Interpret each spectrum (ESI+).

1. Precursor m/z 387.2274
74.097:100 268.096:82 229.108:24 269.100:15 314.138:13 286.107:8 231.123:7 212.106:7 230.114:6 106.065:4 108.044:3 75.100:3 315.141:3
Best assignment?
Candidate ion formulas, none certain: C22H31N2O4+ 0.17. Low-mass fragments fit 74.097 C4H12N+. Retention 0.8 min.

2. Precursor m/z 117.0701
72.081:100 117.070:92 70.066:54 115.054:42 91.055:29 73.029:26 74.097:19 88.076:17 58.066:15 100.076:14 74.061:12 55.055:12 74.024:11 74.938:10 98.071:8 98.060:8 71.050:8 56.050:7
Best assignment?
Low-mass fragments fit 115.054 C9H7+, 91.055 C7H7+, 55.055 C4H7+. Commonly read as 91.055 (benzyl or tropylium), though other structures fit. Retention 0.8 min.

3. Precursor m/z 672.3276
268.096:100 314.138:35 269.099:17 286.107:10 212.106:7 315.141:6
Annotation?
Candidate ion formulas, none certain: C38H46N3O8+ 0.09. Retention 0.8 min.

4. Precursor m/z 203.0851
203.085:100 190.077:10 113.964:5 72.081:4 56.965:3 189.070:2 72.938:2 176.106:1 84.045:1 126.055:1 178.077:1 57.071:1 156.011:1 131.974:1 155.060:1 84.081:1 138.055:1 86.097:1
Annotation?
Low-mass fragments fit 86.097 C5H12N+, 84.081 C5H10N+, 84.045 C4H6NO+, 72.081 C4H10N+, 57.071 C4H9+. Retention 0.8 min.

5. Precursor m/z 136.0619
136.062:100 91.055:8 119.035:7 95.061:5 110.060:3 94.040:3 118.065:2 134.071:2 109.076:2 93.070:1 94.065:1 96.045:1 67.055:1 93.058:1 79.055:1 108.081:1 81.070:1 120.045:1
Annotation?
Ion formula probably C5H6N5+. Retention 0.8 min.

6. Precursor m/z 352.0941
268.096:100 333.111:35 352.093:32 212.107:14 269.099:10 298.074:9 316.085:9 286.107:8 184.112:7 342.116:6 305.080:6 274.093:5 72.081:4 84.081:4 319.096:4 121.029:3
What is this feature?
[M+K]+ of C18H19NO4; probably Coumarin 314, CCOC(=O)c1cc2cc3c4c(c2oc1=O)CCCN4CCC3 or a near isomer. Confidence 0.88. Retention 0.8 min.
Assigned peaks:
  72.081: C4H10N+
  84.081: C5H10N+
  184.112: C13H14N+ loss of C5H5KO4
  212.107: C14H14NO+ loss of C4H5KO3
  268.096: C16H14NO3+ loss of C2H5KO
  286.107: C16H16NO4+ loss of C2H3K
  352.093: C18H19KNO4+ precursor
Candidates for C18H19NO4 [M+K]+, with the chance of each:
  Coumarin 314, CCOC(=O)c1cc2cc3c4c(c2oc1=O)CCCN4CCC3, p=0.47
  none of these, p=0.53

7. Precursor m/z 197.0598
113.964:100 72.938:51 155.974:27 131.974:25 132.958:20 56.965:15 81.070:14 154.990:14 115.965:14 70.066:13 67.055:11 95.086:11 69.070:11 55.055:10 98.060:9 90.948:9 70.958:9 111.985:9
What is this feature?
Low-mass fragments fit 70.066 C4H8N+, 69.070 C5H9+, 67.055 C5H7+, 55.055 C4H7+. Retention 0.8 min.

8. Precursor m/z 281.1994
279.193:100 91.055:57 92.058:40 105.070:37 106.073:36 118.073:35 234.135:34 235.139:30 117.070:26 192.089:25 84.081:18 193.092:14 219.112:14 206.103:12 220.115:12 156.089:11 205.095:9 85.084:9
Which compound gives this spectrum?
Low-mass fragments fit 117.070 C9H9+, 105.070 C8H9+, 91.055 C7H7+, 84.081 C5H10N+. Commonly read as 91.055 (benzyl or tropylium), 84.081 (lysine or pipecolate immonium), though other structures fit. Retention 0.8 min.

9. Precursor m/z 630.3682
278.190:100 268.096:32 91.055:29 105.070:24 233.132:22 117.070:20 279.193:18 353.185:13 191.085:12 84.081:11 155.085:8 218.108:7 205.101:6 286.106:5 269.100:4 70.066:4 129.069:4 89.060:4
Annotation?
Low-mass fragments fit 155.085 C12H11+, 117.070 C9H9+, 105.070 C8H9+, 91.055 C7H7+, 84.081 C5H10N+. Commonly read as 91.055 (benzyl or tropylium), though other structures fit. Retention 0.8 min.

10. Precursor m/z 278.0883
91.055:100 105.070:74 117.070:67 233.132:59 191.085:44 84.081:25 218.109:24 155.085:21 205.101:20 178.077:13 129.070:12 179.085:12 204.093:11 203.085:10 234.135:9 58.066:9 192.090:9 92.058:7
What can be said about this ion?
Low-mass fragments fit 155.085 C12H11+, 129.070 C10H9+, 117.070 C9H9+, 105.070 C8H9+, 84.081 C5H10N+, 58.066 C3H8N+. Commonly read as 84.081 (lysine or pipecolate immonium), though other structures fit. Retention 0.8 min.

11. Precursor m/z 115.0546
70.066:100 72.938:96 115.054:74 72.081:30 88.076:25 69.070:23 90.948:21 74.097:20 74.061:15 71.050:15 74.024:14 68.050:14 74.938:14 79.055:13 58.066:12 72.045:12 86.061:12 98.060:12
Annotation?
Unassigned. Retention 0.8 min.

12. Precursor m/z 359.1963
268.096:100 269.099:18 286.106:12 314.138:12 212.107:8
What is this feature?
Composition C20H27N2O4+; not identified further. Some main peaks are unassigned, so the spectrum may be mixed. Retention 0.9 min.

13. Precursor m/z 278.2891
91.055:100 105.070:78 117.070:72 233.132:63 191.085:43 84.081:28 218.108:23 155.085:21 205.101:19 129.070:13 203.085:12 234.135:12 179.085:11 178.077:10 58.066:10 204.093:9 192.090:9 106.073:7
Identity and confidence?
Low-mass fragments fit 58.066 C3H8N+. Retention 0.9 min.

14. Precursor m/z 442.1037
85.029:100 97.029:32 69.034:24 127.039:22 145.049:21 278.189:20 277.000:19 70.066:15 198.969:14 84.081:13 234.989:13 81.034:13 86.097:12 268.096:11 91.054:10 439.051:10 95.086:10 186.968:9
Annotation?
Low-mass fragments fit 97.029 C5H5O2+, 95.086 C7H11+, 91.054 C7H7+, 86.097 C5H12N+, 85.029 C4H5O2+, 84.081 C5H10N+, 81.034 C5H5O+, 70.066 C4H8N+, 69.034 C4H5O+. Commonly read as 70.066 (proline immonium), though other structures fit. Retention 0.9 min.

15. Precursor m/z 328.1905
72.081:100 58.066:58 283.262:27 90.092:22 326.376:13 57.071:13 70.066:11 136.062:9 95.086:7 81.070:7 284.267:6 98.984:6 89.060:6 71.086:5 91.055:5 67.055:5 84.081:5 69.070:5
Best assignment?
Ion formula probably C20H26NO3+. Confidence 0.86. Retention 0.9 min.
Assigned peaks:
  57.071: C4H9+
  58.066: C3H8N+
  67.055: C5H7+
  69.070: C5H9+
  70.066: C4H8N+
  71.086: C5H11+
  72.081: C4H10N+
  81.070: C6H9+
  84.081: C5H10N+
  90.092: C4H12NO+
  91.055: C7H7+
  95.086: C7H11+

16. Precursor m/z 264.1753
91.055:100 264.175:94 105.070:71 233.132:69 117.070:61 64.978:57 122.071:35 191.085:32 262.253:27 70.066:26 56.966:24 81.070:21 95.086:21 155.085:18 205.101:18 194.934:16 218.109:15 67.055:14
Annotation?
[M+H]+ of C19H21N, probably Nortriptyline, CNCCC=C1c2ccccc2CCc2ccccc21. Likely class: Dibenzocycloheptenes. Confidence 0.74. Retention 0.9 min.
Assigned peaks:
  67.055: C5H7+ loss of C14H15N
  70.066: C4H8N+ loss of C15H14
  81.070: C6H9+ loss of C13H13N
  91.055: C7H7+ benzyl/tropylium
  95.086: C7H11+ loss of C12H11N
  105.070: C8H9+ loss of C11H13N
  117.070: C9H9+ loss of C10H13N
  155.085: C12H11+ loss of C7H11N
  191.085: C15H11+ loss of C4H11N
  205.101: C16H13+ loss of C3H9N
  218.109: C17H14+•
  233.132: C18H17+ loss of CH5N
  264.175: C19H22N+ precursor
Candidates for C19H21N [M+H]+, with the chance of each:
  Nortriptyline, CNCCC=C1c2ccccc2CCc2ccccc21, p=0.74
  CN1CCCC12c1ccccc1CCc1ccccc12, p=0.05
  none of these, p=0.21

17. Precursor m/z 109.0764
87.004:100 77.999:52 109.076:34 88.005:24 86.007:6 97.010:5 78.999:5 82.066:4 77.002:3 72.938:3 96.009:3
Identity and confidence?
Ion formula probably C6H9N2+. This spectrum alone may not be enough to confirm it. Some main peaks are unassigned, so the spectrum may be mixed. Retention 0.9 min.

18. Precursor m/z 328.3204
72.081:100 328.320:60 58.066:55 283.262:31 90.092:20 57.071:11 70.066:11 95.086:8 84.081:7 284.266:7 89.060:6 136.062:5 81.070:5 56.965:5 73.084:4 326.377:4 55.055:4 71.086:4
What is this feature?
C20H42NO2+; most likely C20H41NO2 as [M+H]+. No structure assigned. This scan alone may not settle the call. Confidence 0.84. Retention 1.0 min.
Assigned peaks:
  55.055: C4H7+
  57.071: C4H9+
  58.066: C3H8N+
  70.066: C4H8N+
  71.086: C5H11+
  72.081: C4H10N+
  81.070: C6H9+
  84.081: C5H10N+
  90.092: C4H12NO+
  95.086: C7H11+
  328.320: C20H42NO2+ precursor
Candidates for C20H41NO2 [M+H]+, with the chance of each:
  2-(dimethylamino)ethyl hexadecanoate, CCCCCCCCCCCCCCCC(=O)OCCN(C)C, p=0.13
  1-(dimethylamino)ethyl hexadecanoate, CCCCCCCCCCCCCCCC(=O)OC(C)N(C)C, p=0.08
  none of these, p=0.79

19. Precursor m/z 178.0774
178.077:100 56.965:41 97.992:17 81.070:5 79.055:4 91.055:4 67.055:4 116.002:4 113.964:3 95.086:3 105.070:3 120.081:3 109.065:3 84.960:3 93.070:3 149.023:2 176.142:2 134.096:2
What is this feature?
Unassigned. Retention 1.0 min.

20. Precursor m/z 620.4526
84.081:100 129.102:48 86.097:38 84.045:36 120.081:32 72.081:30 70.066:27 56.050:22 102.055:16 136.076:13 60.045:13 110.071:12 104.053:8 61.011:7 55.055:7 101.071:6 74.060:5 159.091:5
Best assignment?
Low-mass fragments fit 159.091 C10H11N2+, 120.081 C8H10N+, 110.071 C5H8N3+, 102.055 C4H8NO2+, 101.071 C4H9N2O+, 86.097 C5H12N+, 84.081 C5H10N+, 84.045 C4H6NO+, 74.060 C3H8NO+, 72.081 C4H10N+, 70.066 C4H8N+, 60.045 C2H6NO+, 56.050 C3H6N+, 55.055 C4H7+. Commonly read as 120.081 (phenylalanine immonium), 86.097 (leucine or isoleucine immonium), 84.081 (lysine or pipecolate immonium), though other structures fit. Retention 1.0 min.

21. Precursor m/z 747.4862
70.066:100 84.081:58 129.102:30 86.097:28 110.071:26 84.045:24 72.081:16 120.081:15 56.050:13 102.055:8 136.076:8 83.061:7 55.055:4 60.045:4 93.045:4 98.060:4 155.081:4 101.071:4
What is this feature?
Low-mass fragments fit 120.081 C8H10N+, 110.071 C5H8N3+, 102.055 C4H8NO2+, 86.097 C5H12N+, 84.081 C5H10N+, 84.045 C4H6NO+, 83.061 C4H7N2+, 72.081 C4H10N+, 70.066 C4H8N+, 56.050 C3H6N+. Commonly read as 110.071 (histidine immonium), 86.097 (leucine or isoleucine immonium), 84.081 (lysine or pipecolate immonium), though other structures fit. Retention 1.0 min.

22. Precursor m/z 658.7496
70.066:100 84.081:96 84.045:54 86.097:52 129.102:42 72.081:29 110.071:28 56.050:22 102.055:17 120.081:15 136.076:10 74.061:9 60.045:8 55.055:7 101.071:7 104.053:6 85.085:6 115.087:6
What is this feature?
Low-mass fragments fit 120.081 C8H10N+, 115.087 C5H11N2O+, 110.071 C5H8N3+, 102.055 C4H8NO2+, 101.071 C4H9N2O+, 86.097 C5H12N+, 84.081 C5H10N+, 84.045 C4H6NO+, 74.061 C3H8NO+, 72.081 C4H10N+, 70.066 C4H8N+, 60.045 C2H6NO+, 56.050 C3H6N+, 55.055 C4H7+. Commonly read as 110.071 (histidine immonium), 86.097 (leucine or isoleucine immonium), 84.081 (lysine or pipecolate immonium), though other structures fit. Retention 1.0 min.

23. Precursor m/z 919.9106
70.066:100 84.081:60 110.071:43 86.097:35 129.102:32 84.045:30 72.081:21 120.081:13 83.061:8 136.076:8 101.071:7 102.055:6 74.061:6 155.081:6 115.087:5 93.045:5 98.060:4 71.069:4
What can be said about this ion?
Low-mass fragments fit 120.081 C8H10N+, 115.087 C5H11N2O+, 110.071 C5H8N3+, 102.055 C4H8NO2+, 101.071 C4H9N2O+, 86.097 C5H12N+, 84.081 C5H10N+, 84.045 C4H6NO+, 83.061 C4H7N2+, 74.061 C3H8NO+, 72.081 C4H10N+, 70.066 C4H8N+. Commonly read as 110.071 (histidine immonium), 86.097 (leucine or isoleucine immonium), 84.081 (lysine or pipecolate immonium), though other structures fit. Retention 1.0 min.

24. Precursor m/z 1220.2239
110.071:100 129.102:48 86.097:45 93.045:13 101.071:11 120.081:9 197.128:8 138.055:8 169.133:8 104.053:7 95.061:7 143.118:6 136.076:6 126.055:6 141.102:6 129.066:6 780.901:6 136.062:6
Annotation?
Low-mass fragments fit 129.066 C5H9N2O2+, 126.055 C6H8NO2+, 120.081 C8H10N+, 110.071 C5H8N3+, 101.071 C4H9N2O+, 95.061 C5H7N2+, 93.045 C5H5N2+, 86.097 C5H12N+. Commonly read as 110.071 (histidine immonium), 86.097 (leucine or isoleucine immonium), though other structures fit. Retention 1.0 min.

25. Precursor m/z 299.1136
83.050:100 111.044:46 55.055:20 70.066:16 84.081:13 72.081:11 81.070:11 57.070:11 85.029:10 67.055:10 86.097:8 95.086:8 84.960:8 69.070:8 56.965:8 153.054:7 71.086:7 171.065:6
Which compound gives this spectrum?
Candidate ion formulas, none certain: C15H15N4O3+ 0.56. The first would be C15H14N4O3 as [M+H]+. Under C15H15N4O3+: assigned ions: 153.054 C8H9O3+, 111.044 C6H7O2+, 95.086 C7H11+, 85.029 C4H5O2+, 84.081 C5H10N+, 83.050 C5H7O+, 81.070 C6H9+, 70.066 C4H8N+, 69.070 C5H9+, 67.055 C5H7+, 57.070 C4H9+, 55.055 C4H7+. Retention 1.0 min.

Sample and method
Instrument: Q Exactive Plus
Run type: standard
Method: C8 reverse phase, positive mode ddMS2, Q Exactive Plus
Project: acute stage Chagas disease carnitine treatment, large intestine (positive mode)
